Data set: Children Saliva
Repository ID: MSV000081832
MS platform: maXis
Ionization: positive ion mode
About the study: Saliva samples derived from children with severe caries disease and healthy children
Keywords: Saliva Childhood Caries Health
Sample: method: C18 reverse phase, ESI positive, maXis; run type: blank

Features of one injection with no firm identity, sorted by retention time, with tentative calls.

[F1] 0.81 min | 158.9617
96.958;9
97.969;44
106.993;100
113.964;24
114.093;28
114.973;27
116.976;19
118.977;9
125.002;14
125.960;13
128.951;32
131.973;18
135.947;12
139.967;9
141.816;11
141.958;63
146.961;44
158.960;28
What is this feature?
Likely inorganic or metal-containing ion. A better scan would help confirm this.

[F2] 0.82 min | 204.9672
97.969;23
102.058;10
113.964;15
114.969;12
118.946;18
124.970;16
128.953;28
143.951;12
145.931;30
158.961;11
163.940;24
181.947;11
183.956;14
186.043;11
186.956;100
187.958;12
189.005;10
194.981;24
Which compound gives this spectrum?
Precursor loses H2O to 186.956, CH2O2 to 158.961.

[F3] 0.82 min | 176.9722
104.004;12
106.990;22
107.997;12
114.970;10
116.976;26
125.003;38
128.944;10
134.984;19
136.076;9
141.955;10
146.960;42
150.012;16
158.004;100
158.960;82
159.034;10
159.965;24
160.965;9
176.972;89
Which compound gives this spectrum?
Ion formula probably CH7O6P2+.

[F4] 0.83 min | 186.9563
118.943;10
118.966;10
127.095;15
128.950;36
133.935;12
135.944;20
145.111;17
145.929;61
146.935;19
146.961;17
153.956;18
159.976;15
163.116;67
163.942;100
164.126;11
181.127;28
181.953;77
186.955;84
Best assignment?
Likely inorganic or metal-containing ion. A better scan would help confirm this.

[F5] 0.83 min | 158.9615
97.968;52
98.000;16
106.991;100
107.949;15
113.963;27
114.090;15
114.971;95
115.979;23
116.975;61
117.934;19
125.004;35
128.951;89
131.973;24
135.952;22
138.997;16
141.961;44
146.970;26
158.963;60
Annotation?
Likely inorganic or metal-containing ion. A better scan would help confirm this.

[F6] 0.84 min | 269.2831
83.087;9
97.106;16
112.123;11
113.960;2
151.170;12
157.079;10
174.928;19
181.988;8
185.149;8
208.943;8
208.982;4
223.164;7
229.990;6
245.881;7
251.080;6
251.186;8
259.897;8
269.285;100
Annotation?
Ion formula probably C18H37O+.

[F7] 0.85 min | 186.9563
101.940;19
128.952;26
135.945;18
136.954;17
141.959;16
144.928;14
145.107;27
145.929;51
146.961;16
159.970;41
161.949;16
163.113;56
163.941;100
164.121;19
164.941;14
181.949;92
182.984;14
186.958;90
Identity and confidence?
Likely inorganic or metal-containing ion. A better scan would help confirm this.

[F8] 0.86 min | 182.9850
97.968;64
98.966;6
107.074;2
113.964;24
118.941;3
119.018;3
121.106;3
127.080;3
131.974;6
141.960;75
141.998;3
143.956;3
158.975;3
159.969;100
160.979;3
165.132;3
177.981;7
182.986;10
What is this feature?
Likely inorganic or metal-containing ion.

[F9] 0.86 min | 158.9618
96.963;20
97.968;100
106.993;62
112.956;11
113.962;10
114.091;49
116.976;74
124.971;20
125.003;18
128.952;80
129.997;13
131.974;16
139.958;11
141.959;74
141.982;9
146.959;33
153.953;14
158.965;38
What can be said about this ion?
Likely inorganic or metal-containing ion.

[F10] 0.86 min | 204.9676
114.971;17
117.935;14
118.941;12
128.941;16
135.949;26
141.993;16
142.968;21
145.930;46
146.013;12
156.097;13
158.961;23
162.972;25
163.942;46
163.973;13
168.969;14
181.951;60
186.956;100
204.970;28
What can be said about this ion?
Precursor loses H2O to 186.956, CH2O2 to 158.961.

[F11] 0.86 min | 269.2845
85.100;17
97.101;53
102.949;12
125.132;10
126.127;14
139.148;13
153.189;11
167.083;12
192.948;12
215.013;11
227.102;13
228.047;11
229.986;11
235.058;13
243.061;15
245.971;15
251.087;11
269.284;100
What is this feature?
Likely formula C18H36O ([M+H]+, ion C18H37O+).

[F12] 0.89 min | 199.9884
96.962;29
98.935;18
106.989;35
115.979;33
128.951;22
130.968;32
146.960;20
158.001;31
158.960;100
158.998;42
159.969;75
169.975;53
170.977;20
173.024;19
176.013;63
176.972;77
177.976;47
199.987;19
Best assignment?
Likely inorganic or metal-containing ion. A better scan would help confirm this.

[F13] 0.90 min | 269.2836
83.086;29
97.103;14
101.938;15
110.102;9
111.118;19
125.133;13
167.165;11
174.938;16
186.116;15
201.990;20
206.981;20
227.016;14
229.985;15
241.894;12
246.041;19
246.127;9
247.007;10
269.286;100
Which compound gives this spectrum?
Tentatively the lipid FOH 18:1 (C18H36O, [M+H]+). Much of the strong signal is not assigned to this ion.

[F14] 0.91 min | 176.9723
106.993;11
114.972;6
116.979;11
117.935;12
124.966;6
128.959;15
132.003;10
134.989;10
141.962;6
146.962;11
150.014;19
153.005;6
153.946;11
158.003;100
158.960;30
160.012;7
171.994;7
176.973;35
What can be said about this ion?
Precursor loses H2O to 158.960, CH2O to 146.962.

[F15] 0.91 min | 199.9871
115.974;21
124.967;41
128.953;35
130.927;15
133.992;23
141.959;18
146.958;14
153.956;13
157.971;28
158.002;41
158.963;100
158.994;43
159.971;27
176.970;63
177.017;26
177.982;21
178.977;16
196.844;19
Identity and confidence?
Likely inorganic or metal-containing ion. A better scan would help confirm this.

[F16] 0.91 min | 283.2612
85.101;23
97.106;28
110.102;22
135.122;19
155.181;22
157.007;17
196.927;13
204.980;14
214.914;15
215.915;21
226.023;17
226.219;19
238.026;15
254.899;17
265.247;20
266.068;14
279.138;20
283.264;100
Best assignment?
Ion formula probably C18H35O2+. A better scan would help confirm this. Much of the strong signal is not assigned to this ion.

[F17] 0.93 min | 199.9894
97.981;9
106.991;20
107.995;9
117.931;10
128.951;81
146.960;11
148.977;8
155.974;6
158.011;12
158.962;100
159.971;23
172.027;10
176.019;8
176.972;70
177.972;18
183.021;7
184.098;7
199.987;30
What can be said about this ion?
Likely inorganic or metal-containing ion.

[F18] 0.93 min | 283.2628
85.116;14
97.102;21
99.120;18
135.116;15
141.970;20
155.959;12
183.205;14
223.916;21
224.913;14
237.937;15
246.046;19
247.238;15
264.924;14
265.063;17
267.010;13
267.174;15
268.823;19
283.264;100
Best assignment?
Ion formula probably C18H35O2+. Much of the strong signal is not assigned to this ion.

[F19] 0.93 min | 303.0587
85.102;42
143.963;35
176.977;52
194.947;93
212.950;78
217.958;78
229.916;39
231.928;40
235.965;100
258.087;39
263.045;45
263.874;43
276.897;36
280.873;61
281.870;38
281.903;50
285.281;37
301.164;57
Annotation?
Unassigned.

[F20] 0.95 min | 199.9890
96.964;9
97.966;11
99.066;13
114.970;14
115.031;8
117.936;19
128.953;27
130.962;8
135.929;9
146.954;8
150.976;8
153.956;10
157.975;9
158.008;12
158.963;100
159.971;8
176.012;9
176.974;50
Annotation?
Likely inorganic or metal-containing ion. A better scan would help confirm this.

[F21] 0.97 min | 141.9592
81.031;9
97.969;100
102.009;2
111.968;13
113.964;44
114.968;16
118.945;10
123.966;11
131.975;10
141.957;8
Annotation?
Likely inorganic or metal-containing ion.

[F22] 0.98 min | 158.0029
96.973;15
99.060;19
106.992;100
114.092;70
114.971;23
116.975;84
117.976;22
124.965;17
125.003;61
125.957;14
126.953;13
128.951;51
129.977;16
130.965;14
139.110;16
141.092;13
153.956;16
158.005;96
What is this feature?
Likely inorganic or metal-containing ion. A better scan would help confirm this.

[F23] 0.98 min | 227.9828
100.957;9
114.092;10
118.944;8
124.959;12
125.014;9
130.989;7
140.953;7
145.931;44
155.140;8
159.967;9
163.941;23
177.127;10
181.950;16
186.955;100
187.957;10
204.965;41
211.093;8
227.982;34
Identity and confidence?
Likely inorganic or metal-containing ion. A better scan would help confirm this.

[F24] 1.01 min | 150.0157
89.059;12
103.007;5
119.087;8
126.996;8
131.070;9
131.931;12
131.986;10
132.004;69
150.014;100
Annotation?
Precursor loses H2O to 132.004.

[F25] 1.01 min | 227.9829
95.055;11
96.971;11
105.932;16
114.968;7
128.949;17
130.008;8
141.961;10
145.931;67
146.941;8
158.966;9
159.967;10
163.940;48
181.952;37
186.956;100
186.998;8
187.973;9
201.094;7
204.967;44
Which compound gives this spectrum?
Likely inorganic or metal-containing ion.
